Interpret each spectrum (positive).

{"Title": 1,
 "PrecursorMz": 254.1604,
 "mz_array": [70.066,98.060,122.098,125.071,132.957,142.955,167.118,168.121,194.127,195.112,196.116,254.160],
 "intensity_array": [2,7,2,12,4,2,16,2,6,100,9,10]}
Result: Tentatively Verpacamide A, NC(N)=NCCCC1NC(=O)C2CCCN2C1=O or a related isomer (C11H19N5O2, [M+H]+). Likely class: Carboxylic acids and derivatives. Estimated probability 0.59. It comes off at 35 s.
Peak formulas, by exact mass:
  98.060: C5H8NO+
  125.071: C6H9N2O+
  167.118: C9H15N2O+
  194.127: C10H16N3O+
  195.112: C10H15N2O2+
  254.160: C11H20N5O2+ (precursor)
Candidates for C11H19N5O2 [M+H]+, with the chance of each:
  Verpacamide A, NC(N)=NCCCC1NC(=O)C2CCCN2C1=O 0.59
  not listed 0.41

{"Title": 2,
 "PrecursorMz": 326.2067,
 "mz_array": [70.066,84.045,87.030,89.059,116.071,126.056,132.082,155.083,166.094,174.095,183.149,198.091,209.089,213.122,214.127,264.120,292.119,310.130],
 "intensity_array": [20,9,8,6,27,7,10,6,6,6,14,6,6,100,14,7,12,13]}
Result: Ion C16H28N3O4+, likely [M+H]+ of C16H27N3O4; structure open. Estimated probability 0.85. It comes off at 45 s.
Peak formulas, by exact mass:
  70.066: C4H8N+
  84.045: C4H6NO+
  116.071: C5H10NO2+
  183.149: C10H19N2O+
  198.091: C13H12NO+
  213.122: C10H17N2O3+
Candidates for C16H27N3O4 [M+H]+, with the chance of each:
  Ile-Pro-Pro, CCC(C)C(N)C(=O)N1CCCC1C(=O)N1CCCC1C(=O)O 0.35
  Leu-Pro-Pro, CC(C)CC(N)C(=O)N1CCCC1C(=O)N1CCCC1C(=O)O 0.30
  not listed 0.35

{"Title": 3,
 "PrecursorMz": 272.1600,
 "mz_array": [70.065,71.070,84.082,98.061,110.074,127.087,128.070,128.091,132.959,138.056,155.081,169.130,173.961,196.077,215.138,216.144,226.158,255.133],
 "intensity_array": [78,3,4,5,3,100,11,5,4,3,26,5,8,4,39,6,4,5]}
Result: Tentatively Gly-Pro-Val, CC(C)C(NC(=O)C1CCCN1C(=O)CN)C(=O)O or a related isomer (C12H21N3O4, [M+H]+). Likely class: Polypeptides. Estimated probability 0.65. It comes off at 32 s.
Peak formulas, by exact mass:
  70.065: C4H8N+
  98.061: C5H8NO+
  127.087: C6H11N2O+
  128.070: C6H10NO2+
  155.081: C7H11N2O2+
  215.138: C10H19N2O3+
  255.133: C12H19N2O4+
Candidates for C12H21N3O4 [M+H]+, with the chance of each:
  Gly-Pro-Val, CC(C)C(NC(=O)C1CCCN1C(=O)CN)C(=O)O 0.65
  not listed 0.35

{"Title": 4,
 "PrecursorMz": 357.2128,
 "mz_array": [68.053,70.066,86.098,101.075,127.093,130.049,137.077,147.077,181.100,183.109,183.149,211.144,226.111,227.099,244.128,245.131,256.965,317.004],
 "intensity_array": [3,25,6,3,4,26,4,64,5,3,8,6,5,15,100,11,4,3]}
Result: Ion C16H29N4O5+, likely [M+H]+ of C16H28N4O5; structure open. This scan alone may not settle the call. Estimated probability 0.71. It comes off at 46 s.
Peak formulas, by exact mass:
  130.049: C5H8NO3+
  181.100: C14H13+
  183.149: C10H19N2O+
  211.144: C11H19N2O2+
  244.128: C10H18N3O4+
Candidates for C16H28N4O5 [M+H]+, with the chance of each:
  Ile-Pro-Gln, CCC(C)C(N)C(=O)N1CCCC1C(=O)NC(CCC(N)=O)C(=O)O 0.09
  Ile-Gln-Pro, CCC(C)C(N)C(=O)NC(CCC(N)=O)C(=O)N1CCCC1C(=O)O 0.03
  not listed 0.88

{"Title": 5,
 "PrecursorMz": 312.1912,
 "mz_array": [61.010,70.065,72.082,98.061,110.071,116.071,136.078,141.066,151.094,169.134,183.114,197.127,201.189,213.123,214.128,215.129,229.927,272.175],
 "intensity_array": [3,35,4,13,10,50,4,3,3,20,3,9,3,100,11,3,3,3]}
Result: Tentatively Val-pro-pro, CC(C)C(N)C(=O)N1CCCC1C(=O)N1CCCC1C(=O)O or a related isomer (C15H25N3O4, [M+H]+). This scan alone may not settle the call. Estimated probability 0.52. It comes off at 33 s.
Peak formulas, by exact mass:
  70.065: C4H8N+
  98.061: C5H8NO+
  110.071: C5H8N3+
  116.071: C5H10NO2+
  213.123: C10H17N2O3+
Candidates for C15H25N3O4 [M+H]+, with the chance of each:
  Val-pro-pro, CC(C)C(N)C(=O)N1CCCC1C(=O)N1CCCC1C(=O)O 0.52
  Pro-Val-Pro, CC(C)C(NC(=O)C1CCCN1)C(=O)N1CCCC1C(=O)O 0.03
  not listed 0.45

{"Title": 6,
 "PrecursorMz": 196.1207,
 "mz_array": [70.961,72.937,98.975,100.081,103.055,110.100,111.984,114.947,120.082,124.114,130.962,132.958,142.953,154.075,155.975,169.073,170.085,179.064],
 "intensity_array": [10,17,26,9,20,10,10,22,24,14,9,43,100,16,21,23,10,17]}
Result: Losses from the precursor: C3H6 to 154.075. No confident formula. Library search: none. It comes off at 62 s.

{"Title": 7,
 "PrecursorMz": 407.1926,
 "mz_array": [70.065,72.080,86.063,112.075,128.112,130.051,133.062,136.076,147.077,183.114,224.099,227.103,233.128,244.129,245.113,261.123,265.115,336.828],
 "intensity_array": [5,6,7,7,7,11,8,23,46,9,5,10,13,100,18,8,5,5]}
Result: Small ions: 136.076 C8H10NO+, 112.075 C6H10NO+, 70.065 C4H8N+. No confident formula. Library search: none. It comes off at 49 s.

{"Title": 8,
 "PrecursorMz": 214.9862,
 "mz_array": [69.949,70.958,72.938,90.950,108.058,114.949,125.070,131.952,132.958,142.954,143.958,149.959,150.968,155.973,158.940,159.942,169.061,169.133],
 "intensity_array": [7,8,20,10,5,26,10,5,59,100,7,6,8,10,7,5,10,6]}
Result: Likely inorganic or metal-containing ion. Estimated probability 0.80. It comes off at 60 s.

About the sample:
Source: Pseudomonas aeruginosa
MS platform: impact
Time: 72 h
Medium: LB
Strain: PAO1
Setting: static 24-well plate, 37 C
Data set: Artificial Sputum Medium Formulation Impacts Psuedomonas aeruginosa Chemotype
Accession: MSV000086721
